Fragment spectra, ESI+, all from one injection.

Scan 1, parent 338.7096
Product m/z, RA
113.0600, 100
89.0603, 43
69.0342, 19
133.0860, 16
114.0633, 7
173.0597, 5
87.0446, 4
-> Small ions: 113.0600 C6H9O2+, 89.0603 C4H9O2+, 69.0342 C4H5O+. Commonly read as 89.0603 (polyethylene glycol unit), though other structures fit. Eluted at 8.5 min.

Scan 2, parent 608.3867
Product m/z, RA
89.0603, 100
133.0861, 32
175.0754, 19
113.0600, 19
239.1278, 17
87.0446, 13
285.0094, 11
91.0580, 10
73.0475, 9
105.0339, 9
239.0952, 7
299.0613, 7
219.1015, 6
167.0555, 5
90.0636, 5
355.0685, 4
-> Small ions: 113.0600 C6H9O2+, 89.0603 C4H9O2+, 87.0446 C4H7O2+. Commonly read as 89.0603 (polyethylene glycol unit), though other structures fit. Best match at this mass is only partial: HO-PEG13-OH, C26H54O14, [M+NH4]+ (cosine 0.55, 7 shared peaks). Eluted at 8.5 min.

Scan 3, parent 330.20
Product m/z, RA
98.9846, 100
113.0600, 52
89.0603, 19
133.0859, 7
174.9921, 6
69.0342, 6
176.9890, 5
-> Small ions: 113.0600 C6H9O2+, 89.0603 C4H9O2+, 69.0342 C4H5O+. Commonly read as 89.0603 (polyethylene glycol unit), though other structures fit. Eluted at 8.5 min.

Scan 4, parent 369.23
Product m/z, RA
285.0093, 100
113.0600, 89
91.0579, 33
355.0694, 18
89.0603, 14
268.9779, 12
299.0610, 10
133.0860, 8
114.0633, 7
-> Reads as metal adduct ion. Eluted at 8.5 min.

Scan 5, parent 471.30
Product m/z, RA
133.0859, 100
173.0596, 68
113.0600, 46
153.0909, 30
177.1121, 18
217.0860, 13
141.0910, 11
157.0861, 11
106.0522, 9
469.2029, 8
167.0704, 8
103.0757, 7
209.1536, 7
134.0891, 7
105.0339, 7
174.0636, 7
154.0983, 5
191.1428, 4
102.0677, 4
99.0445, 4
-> Small ions: 154.0983 C7H12N3O+, 113.0600 C6H9O2+, 103.0757 C5H11O2+. Eluted at 8.5 min.

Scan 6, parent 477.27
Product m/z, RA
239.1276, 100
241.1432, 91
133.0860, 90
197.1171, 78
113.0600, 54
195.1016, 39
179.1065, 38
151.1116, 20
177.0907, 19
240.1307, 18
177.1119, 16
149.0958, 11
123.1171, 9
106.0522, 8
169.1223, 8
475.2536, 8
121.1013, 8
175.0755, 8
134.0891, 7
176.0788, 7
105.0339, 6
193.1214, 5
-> Small ions: 123.1171 C9H15+, 121.1013 C9H13+, 113.0600 C6H9O2+. Eluted at 8.5 min.

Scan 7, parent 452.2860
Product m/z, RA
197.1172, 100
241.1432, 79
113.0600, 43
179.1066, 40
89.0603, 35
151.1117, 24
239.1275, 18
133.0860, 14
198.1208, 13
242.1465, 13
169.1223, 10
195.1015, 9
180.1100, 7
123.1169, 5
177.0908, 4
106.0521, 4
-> Small ions: 123.1169 C9H15+, 113.0600 C6H9O2+, 89.0603 C4H9O2+. Commonly read as 89.0603 (polyethylene glycol unit), though other structures fit. Eluted at 8.5 min.

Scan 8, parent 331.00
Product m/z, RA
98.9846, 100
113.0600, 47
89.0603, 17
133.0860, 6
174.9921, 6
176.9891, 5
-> Small ions: 113.0600 C6H9O2+, 89.0603 C4H9O2+. Commonly read as 89.0603 (polyethylene glycol unit), though other structures fit. Eluted at 8.4 min.

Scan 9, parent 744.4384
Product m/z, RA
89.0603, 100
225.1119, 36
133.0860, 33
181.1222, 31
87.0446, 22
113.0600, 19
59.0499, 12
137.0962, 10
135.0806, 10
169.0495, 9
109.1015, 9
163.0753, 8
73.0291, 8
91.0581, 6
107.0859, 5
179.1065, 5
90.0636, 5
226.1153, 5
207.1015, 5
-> Small ions: 113.0600 C6H9O2+, 109.1015 C8H13+, 107.0859 C8H11+, 89.0603 C4H9O2+, 87.0446 C4H7O2+, 73.0291 C3H5O2+, 59.0499 C3H7O+. Commonly read as 89.0603 (polyethylene glycol unit), though other structures fit. Eluted at 8.5 min.

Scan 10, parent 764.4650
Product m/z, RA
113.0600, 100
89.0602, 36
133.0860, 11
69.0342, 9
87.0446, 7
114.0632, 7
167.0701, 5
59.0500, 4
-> Small ions: 113.0600 C6H9O2+, 89.0602 C4H9O2+, 87.0446 C4H7O2+, 69.0342 C4H5O+. Commonly read as 89.0602 (polyethylene glycol unit), though other structures fit. Eluted at 8.5 min.

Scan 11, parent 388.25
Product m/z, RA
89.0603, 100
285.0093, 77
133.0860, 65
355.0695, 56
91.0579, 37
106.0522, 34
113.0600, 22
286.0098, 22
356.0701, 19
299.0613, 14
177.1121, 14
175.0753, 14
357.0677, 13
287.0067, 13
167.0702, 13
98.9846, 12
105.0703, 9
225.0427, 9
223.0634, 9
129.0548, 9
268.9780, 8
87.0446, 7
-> Reads as magnesium adduct ion (MgC14H37N4O5Na+). Eluted at 8.4 min.

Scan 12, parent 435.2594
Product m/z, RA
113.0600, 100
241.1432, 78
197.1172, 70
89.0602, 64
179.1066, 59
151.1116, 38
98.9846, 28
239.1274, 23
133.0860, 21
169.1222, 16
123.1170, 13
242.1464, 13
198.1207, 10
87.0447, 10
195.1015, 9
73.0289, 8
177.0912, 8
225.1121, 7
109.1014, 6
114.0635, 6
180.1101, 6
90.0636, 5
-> Small ions: 123.1170 C9H15+, 113.0600 C6H9O2+, 109.1014 C8H13+, 89.0602 C4H9O2+, 87.0447 C4H7O2+, 73.0289 C3H5O2+. Commonly read as 89.0602 (polyethylene glycol unit), though other structures fit. Eluted at 8.4 min.

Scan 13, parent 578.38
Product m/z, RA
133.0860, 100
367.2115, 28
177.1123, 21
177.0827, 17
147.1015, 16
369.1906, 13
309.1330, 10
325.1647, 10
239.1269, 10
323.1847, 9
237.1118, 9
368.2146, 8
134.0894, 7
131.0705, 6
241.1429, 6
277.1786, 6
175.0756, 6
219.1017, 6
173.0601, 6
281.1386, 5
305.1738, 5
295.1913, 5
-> Unknown. Eluted at 8.4 min.

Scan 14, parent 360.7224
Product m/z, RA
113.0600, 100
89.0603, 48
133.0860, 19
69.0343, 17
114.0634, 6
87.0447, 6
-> Small ions: 113.0600 C6H9O2+, 89.0603 C4H9O2+, 87.0447 C4H7O2+, 69.0343 C4H5O+. Commonly read as 89.0603 (polyethylene glycol unit), though other structures fit. Eluted at 8.4 min.

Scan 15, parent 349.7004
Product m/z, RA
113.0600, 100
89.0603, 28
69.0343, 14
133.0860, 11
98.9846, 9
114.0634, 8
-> Small ions: 113.0600 C6H9O2+, 89.0603 C4H9O2+, 69.0343 C4H5O+. Commonly read as 89.0603 (polyethylene glycol unit), though other structures fit. Eluted at 8.5 min.

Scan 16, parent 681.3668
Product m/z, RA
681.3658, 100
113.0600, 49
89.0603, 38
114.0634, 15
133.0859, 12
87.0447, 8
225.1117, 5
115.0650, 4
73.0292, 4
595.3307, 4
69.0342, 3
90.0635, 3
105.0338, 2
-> Small ions: 113.0600 C6H9O2+, 89.0603 C4H9O2+, 87.0447 C4H7O2+, 73.0292 C3H5O2+, 69.0342 C4H5O+. Commonly read as 89.0603 (polyethylene glycol unit), though other structures fit. Eluted at 8.4 min.

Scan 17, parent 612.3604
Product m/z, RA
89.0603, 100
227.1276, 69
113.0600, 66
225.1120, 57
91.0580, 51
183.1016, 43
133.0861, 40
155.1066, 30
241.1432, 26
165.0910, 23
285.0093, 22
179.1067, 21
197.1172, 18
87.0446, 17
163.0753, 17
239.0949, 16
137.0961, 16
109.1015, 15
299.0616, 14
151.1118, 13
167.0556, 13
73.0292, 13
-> Small ions: 113.0600 C6H9O2+, 109.1015 C8H13+, 89.0603 C4H9O2+, 87.0446 C4H7O2+, 73.0292 C3H5O2+. Commonly read as 89.0603 (polyethylene glycol unit), though other structures fit. Eluted at 8.5 min.

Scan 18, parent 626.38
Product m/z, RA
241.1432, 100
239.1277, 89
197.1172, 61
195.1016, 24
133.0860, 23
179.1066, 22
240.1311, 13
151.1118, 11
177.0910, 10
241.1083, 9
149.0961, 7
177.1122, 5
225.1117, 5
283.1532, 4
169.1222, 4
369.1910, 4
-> No annotation. Eluted at 8.5 min.

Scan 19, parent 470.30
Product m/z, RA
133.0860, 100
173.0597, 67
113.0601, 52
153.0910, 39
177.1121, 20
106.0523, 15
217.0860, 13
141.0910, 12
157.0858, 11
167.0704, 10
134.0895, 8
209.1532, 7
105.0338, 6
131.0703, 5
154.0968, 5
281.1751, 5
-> Small ions: 113.0601 C6H9O2+. Eluted at 8.4 min.

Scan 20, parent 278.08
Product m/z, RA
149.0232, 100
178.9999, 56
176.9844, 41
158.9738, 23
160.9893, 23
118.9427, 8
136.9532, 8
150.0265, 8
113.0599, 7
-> Reads as metal adduct ion. Eluted at 8.4 min.

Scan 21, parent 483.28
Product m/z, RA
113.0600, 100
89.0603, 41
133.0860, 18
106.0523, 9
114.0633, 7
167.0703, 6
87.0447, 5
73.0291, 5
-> Small ions: 113.0600 C6H9O2+, 89.0603 C4H9O2+, 87.0447 C4H7O2+, 73.0291 C3H5O2+. Commonly read as 89.0603 (polyethylene glycol unit), though other structures fit. Eluted at 8.4 min.

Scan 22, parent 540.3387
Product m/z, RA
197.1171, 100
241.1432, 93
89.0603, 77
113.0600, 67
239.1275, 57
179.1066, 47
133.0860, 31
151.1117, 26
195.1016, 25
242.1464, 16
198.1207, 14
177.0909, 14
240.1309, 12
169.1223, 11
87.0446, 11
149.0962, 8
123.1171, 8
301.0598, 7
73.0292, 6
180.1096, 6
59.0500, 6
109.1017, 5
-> Small ions: 123.1171 C9H15+, 113.0600 C6H9O2+, 89.0603 C4H9O2+, 87.0446 C4H7O2+, 73.0292 C3H5O2+, 59.0500 C3H7O+. Commonly read as 89.0603 (polyethylene glycol unit), though other structures fit. Eluted at 8.5 min.

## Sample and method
Sample origin: Theonella swinhoei
MS platform: Q Exactive
Study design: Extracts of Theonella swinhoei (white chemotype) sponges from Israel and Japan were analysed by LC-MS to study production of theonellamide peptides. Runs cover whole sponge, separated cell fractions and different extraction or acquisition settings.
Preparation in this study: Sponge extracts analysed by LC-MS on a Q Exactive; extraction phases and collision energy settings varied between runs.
Study: Theonella swinhoei (white chemotype)
